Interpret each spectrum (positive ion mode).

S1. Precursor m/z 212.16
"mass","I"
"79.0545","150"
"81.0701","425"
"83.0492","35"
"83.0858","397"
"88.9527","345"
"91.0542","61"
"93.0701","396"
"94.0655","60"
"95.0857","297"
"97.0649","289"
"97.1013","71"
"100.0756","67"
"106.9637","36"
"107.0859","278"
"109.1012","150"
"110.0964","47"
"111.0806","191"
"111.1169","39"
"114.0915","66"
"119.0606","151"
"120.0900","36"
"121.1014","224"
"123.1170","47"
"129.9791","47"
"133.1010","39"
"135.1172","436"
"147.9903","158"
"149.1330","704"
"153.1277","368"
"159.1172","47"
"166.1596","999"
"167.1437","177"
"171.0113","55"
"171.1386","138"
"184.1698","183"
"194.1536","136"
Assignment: Not annotated. RT = 498 s

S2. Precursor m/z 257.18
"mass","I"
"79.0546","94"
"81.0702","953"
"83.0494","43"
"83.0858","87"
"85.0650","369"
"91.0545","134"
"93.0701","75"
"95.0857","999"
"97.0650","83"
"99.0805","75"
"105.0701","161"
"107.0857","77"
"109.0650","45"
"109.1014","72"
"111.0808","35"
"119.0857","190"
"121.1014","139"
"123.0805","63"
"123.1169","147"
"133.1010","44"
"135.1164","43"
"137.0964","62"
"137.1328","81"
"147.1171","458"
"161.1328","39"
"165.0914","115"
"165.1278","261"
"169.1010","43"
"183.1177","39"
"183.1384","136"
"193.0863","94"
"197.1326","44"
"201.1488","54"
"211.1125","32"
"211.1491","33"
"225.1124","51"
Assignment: Small ions: 137.1328 C10H17+, 123.1169 C9H15+, 121.1014 C9H13+, 109.1014 C8H13+, 107.0857 C8H11+, 95.0857 C7H11+, 93.0701 C7H9+, 83.0858 C6H11+, 81.0702 C6H9+, 79.0546 C6H7+. RT = 499 s

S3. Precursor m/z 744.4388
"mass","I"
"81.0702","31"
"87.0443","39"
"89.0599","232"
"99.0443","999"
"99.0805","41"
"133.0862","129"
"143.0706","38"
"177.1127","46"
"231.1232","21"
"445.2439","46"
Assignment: Small ions: 133.0862 C6H13O3+, 99.0443 C5H7O2+, 89.0599 C4H9O2+. RT = 504 s

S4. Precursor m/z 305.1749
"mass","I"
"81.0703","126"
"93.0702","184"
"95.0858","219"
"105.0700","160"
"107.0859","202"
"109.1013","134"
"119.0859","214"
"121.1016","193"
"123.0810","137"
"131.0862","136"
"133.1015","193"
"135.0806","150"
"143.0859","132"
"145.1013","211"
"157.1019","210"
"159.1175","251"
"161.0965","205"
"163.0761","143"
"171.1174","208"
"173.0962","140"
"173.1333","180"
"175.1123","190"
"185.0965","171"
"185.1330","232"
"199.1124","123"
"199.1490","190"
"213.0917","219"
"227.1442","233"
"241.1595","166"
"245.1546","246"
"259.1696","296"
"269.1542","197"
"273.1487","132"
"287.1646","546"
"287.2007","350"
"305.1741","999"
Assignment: Small ions: 173.1333 C13H17+, 171.1174 C13H15+, 159.1175 C12H15+, 157.1019 C12H13+, 145.1013 C11H13+, 143.0859 C11H11+, 135.0806 C9H11O+, 133.1015 C10H13+, 131.0862 C10H11+, 123.0810 C8H11O+, 121.1016 C9H13+, 119.0859 C9H11+, 109.1013 C8H13+, 107.0859 C8H11+, 105.0700 C8H9+, 95.0858 C7H11+, 93.0702 C7H9+, 81.0703 C6H9+. RT = 504 s

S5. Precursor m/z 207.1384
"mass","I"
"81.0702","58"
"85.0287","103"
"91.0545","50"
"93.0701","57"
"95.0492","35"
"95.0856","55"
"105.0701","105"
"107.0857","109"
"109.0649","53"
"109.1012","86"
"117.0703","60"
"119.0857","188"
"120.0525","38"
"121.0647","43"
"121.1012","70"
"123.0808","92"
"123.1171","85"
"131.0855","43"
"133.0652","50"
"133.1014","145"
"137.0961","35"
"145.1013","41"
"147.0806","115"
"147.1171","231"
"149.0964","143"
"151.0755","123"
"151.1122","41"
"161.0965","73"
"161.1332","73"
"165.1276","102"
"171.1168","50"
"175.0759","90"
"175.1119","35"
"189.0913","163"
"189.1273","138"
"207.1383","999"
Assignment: Small ions: 165.1276 C11H17O+, 161.1332 C12H17+, 151.1122 C10H15O+, 149.0964 C10H13O+, 147.1171 C11H15+, 145.1013 C11H13+, 137.0961 C9H13O+, 133.1014 C10H13+, 131.0855 C10H11+, 123.1171 C9H15+, 123.0808 C8H11O+, 121.1012 C9H13+, 121.0647 C8H9O+, 119.0857 C9H11+, 117.0703 C9H9+, 109.1012 C8H13+, 109.0649 C7H9O+, 107.0857 C8H11+, 105.0701 C8H9+, 95.0856 C7H11+, 95.0492 C6H7O+, 93.0701 C7H9+, 91.0545 C7H7+, 85.0287 C4H5O2+, 81.0702 C6H9+. RT = 505 s

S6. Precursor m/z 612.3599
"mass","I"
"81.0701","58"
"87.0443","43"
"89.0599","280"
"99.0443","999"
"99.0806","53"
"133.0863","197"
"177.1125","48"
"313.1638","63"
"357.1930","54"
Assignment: Small ions: 133.0863 C6H13O3+, 99.0806 C6H11O+, 99.0443 C5H7O2+, 89.0599 C4H9O2+, 81.0701 C6H9+. RT = 505 s

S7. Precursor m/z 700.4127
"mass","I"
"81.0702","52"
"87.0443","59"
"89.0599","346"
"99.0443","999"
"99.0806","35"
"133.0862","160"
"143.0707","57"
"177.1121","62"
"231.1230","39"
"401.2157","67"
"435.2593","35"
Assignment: Small ions: 143.0707 C7H11O3+, 133.0862 C6H13O3+, 99.0443 C5H7O2+, 89.0599 C4H9O2+, 87.0443 C4H7O2+, 81.0702 C6H9+. RT = 506 s

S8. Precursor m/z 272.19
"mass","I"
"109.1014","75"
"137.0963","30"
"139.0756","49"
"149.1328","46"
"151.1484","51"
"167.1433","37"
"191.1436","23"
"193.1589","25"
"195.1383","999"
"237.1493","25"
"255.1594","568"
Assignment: Small ions: 151.1484 C11H19+, 109.1014 C8H13+. RT = 506 s

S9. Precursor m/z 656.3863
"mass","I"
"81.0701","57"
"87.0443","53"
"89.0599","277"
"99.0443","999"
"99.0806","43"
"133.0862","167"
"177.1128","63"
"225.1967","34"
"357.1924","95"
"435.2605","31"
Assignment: Small ions: 133.0862 C6H13O3+, 99.0443 C5H7O2+, 89.0599 C4H9O2+, 87.0443 C4H7O2+, 81.0701 C6H9+. RT = 507 s

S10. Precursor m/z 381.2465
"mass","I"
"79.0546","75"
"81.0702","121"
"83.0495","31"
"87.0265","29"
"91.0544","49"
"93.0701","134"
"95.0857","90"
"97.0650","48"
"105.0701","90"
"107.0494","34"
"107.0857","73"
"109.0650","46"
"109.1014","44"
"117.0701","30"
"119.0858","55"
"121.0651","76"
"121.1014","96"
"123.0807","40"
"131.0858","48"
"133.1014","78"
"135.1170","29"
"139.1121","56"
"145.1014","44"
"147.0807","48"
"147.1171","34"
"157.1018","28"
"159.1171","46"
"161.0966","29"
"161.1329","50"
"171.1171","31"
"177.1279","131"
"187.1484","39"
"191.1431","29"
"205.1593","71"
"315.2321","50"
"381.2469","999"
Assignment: Small ions: 171.1171 C13H15+, 161.1329 C12H17+, 159.1171 C12H15+, 157.1018 C12H13+, 147.1171 C11H15+, 145.1014 C11H13+, 139.1121 C9H15O+, 135.1170 C10H15+, 133.1014 C10H13+, 131.0858 C10H11+, 123.0807 C8H11O+, 121.1014 C9H13+, 121.0651 C8H9O+, 119.0858 C9H11+, 117.0701 C9H9+, 109.1014 C8H13+, 109.0650 C7H9O+, 107.0857 C8H11+, 107.0494 C7H7O+, 105.0701 C8H9+, 97.0650 C6H9O+, 95.0857 C7H11+, 93.0701 C7H9+, 91.0544 C7H7+, 83.0495 C5H7O+, 81.0702 C6H9+, 79.0546 C6H7+. RT = 510 s

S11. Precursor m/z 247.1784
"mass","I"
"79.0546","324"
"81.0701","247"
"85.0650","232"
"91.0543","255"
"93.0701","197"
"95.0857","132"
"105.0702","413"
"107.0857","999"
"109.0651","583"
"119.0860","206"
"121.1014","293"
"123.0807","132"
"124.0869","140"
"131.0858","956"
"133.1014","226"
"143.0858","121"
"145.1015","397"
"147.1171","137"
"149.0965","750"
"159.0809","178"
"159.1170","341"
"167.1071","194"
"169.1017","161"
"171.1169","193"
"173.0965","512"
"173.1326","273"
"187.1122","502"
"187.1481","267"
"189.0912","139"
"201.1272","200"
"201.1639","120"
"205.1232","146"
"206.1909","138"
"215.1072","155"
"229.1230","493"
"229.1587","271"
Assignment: Small ions: 123.0807 C8H11O+, 121.1014 C9H13+, 109.0651 C7H9O+, 107.0857 C8H11+, 95.0857 C7H11+, 93.0701 C7H9+, 85.0650 C5H9O+, 81.0701 C6H9+, 79.0546 C6H7+. RT = 511 s

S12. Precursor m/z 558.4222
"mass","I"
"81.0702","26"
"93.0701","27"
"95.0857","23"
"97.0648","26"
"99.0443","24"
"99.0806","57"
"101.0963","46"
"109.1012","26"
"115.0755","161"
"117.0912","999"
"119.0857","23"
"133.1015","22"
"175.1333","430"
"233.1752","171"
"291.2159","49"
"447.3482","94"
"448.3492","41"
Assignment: Small ions: 117.0912 C6H13O2+, 115.0755 C6H11O2+, 99.0806 C6H11O+. RT = 511 s

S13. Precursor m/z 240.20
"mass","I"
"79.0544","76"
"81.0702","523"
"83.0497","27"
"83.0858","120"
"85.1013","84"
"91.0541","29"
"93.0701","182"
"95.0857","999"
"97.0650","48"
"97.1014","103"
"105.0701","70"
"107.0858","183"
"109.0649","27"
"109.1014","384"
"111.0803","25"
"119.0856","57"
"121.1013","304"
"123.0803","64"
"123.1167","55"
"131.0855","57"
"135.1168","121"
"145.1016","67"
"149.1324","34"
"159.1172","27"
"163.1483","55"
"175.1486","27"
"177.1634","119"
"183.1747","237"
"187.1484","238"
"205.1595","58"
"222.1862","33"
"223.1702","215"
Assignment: Unassigned. RT = 512 s

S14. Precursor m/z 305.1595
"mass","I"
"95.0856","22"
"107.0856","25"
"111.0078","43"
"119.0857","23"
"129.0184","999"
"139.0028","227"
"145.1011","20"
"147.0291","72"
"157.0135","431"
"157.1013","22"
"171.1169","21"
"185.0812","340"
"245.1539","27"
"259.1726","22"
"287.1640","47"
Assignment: Small ions: 147.0291 C5H7O5+, 129.0184 C5H5O4+. RT = 515 s

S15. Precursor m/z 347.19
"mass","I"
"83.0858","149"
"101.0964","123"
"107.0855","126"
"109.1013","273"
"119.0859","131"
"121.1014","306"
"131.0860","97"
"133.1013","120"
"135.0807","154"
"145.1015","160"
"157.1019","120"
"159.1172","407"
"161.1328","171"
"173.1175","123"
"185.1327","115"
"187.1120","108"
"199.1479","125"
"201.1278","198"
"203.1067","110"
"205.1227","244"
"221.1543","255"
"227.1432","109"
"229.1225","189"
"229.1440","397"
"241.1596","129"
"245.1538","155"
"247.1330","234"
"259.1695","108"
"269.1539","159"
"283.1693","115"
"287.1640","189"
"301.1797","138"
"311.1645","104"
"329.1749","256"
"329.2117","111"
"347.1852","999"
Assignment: Small ions: 173.1175 C9H17O3+, 161.1328 C12H17+, 159.1172 C12H15+, 157.1019 C12H13+, 145.1015 C11H13+, 135.0807 C9H11O+, 133.1013 C10H13+, 131.0860 C10H11+, 121.1014 C9H13+, 119.0859 C9H11+, 109.1013 C8H13+, 107.0855 C8H11+, 101.0964 C6H13O+, 83.0858 C6H11+. RT = 517 s

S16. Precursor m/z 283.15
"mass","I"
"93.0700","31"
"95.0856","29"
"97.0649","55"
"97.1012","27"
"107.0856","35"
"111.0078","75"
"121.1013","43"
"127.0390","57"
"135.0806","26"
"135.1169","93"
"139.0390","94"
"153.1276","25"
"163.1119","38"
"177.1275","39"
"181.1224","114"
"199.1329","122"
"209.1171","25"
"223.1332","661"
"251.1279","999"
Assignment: Small ions: 97.0649 C6H9O+. RT = 517 s

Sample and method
Source given for the study: environmental samples
Mass spectrometer: Q Exactive
Study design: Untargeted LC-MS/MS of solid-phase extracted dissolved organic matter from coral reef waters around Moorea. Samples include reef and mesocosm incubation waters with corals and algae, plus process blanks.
Setting: coral reef, Moorea
Material: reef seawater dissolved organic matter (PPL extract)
Extract: solid-phase extraction (PPL)
Study: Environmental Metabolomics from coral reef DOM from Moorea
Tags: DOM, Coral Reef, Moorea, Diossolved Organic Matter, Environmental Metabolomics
